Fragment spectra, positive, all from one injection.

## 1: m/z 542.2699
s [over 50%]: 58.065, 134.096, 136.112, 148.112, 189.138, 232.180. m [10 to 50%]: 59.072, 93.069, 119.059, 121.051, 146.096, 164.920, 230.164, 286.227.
Fragments with one fitting formula: 148.112 C10H14N+, 121.051 C5H5N4+. tR 1321 s.

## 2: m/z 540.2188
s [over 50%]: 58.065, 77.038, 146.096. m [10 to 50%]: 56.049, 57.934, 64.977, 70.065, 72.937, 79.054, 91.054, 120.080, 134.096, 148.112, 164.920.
Fragments with one fitting formula: 91.054 C7H7+, 58.065 C3H8N+. tR 1321 s.

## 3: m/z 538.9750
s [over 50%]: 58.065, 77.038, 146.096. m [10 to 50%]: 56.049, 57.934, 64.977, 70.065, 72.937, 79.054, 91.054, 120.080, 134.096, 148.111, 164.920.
Fragments with one fitting formula: 91.054 C7H7+. tR 1322 s.

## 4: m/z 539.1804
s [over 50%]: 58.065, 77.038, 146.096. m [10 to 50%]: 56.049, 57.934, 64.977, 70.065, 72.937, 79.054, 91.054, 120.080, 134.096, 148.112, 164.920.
Fragments with one fitting formula: 91.054 C7H7+. tR 1323 s.

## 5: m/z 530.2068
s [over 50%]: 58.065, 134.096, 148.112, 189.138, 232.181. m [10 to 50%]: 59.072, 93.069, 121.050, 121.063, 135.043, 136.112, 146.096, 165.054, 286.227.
No annotation. tR 1323 s.

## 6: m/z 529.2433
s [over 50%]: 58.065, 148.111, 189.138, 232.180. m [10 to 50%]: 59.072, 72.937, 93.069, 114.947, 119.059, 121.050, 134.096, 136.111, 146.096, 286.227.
Fragments with one fitting formula: 121.050 C5H5N4+. tR 1324 s.

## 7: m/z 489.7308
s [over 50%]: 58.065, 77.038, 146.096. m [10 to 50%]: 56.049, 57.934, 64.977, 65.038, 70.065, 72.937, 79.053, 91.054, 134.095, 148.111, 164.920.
Fragments with one fitting formula: 91.054 C7H7+. tR 1325 s.

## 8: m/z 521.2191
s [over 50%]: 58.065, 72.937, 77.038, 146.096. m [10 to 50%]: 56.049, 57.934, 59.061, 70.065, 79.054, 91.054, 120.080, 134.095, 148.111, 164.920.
Fragments with one fitting formula: 91.054 C7H7+, 70.065 C4H8N+, 59.061 C2H7N2+. tR 1326 s.

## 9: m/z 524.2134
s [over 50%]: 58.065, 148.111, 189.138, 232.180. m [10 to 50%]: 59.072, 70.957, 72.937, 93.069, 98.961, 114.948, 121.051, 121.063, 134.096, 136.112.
Fragments with one fitting formula: 136.112 C9H14N+, 121.051 C5H5N4+. tR 1327 s.

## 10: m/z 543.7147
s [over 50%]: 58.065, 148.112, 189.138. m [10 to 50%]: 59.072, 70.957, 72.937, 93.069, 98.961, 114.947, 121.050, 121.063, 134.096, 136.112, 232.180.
Not annotated. tR 1328 s.

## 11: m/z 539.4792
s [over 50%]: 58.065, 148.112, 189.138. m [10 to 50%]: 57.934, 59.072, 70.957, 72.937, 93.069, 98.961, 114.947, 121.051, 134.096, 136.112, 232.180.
Fragments with one fitting formula: 121.051 C5H5N4+. tR 1329 s.

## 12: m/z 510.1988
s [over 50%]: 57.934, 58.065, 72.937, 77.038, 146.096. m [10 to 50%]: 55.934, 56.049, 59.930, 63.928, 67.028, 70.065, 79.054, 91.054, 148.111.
Fragments with one fitting formula: 91.054 C7H7+, 58.065 C3H8N+. tR 1329 s.

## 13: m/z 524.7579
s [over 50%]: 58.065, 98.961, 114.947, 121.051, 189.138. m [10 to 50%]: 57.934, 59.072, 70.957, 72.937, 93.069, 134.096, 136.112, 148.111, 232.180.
Fragments with one fitting formula: 136.112 C9H14N+, 121.051 C5H5N4+. tR 1330 s.

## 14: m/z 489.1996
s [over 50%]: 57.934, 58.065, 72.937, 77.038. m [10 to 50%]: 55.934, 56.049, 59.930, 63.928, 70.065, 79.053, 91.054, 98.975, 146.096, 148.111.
Fragments with one fitting formula: 91.054 C7H7+, 70.065 C4H8N+. tR 1331 s.

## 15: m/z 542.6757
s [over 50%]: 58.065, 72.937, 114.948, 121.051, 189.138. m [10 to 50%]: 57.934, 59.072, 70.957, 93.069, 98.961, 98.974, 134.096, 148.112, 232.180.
Fragments with one fitting formula: 148.112 C10H14N+, 121.051 C5H5N4+. tR 1331 s.

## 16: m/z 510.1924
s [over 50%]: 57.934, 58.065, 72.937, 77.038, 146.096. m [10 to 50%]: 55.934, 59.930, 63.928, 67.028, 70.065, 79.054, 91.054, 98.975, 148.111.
Fragments with one fitting formula: 91.054 C7H7+. tR 1331 s.

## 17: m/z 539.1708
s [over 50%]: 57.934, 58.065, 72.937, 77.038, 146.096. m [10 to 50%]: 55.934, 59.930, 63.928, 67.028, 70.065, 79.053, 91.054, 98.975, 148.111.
Fragments with one fitting formula: 91.054 C7H7+. tR 1332 s.

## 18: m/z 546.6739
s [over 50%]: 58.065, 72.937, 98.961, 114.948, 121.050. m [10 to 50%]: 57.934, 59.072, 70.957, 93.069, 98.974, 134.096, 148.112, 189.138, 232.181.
Fragments with one fitting formula: 148.112 C10H14N+. tR 1333 s.

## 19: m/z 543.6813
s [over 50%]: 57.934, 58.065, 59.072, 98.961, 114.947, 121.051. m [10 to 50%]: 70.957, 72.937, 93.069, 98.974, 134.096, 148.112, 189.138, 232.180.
Fragments with one fitting formula: 121.051 C5H5N4+. tR 1334 s.

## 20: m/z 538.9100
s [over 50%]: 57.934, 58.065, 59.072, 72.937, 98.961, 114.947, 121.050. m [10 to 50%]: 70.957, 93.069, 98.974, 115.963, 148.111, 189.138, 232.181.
Unknown. tR 1334 s.

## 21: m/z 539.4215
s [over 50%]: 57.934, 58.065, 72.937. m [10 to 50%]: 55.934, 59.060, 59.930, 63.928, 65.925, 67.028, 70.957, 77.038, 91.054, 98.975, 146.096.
Fragments with one fitting formula: 91.054 C7H7+, 59.060 C2H7N2+. tR 1335 s.

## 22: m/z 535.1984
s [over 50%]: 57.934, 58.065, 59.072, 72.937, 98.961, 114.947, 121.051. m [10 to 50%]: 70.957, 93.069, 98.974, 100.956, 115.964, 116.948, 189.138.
Fragments with one fitting formula: 121.051 C5H5N4+. tR 1336 s.

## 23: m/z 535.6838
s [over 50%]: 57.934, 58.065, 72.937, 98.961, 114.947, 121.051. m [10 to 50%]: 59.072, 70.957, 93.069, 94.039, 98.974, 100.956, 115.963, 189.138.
Fragments with one fitting formula: 121.051 C5H5N4+. tR 1337 s.

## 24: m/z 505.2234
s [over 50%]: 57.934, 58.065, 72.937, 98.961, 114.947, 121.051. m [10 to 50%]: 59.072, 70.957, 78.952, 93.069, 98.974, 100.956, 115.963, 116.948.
Fragments with one fitting formula: 121.051 C5H5N4+. tR 1337 s.

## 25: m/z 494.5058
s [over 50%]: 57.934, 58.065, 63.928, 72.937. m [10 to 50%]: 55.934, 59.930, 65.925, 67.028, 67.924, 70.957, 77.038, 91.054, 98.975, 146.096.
Not annotated. tR 1338 s.

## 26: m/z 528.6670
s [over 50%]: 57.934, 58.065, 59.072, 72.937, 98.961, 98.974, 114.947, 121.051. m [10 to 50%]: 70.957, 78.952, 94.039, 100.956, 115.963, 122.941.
Fragments with one fitting formula: 121.051 C5H5N4+. tR 1339 s.

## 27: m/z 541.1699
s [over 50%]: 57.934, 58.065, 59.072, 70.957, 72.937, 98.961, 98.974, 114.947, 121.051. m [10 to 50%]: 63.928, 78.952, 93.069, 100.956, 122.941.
Fragments with one fitting formula: 121.051 C5H5N4+. tR 1340 s.

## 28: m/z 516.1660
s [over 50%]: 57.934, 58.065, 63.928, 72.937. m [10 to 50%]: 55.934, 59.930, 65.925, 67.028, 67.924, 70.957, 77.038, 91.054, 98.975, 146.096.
Unassigned. tR 1342 s.

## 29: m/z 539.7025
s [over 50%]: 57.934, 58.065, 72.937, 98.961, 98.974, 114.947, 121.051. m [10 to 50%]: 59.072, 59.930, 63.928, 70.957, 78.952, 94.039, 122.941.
Likely inorganic or metal-containing ion. (p = 0.65). tR 1342 s.

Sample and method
Species named by the depositors: Water
Preparation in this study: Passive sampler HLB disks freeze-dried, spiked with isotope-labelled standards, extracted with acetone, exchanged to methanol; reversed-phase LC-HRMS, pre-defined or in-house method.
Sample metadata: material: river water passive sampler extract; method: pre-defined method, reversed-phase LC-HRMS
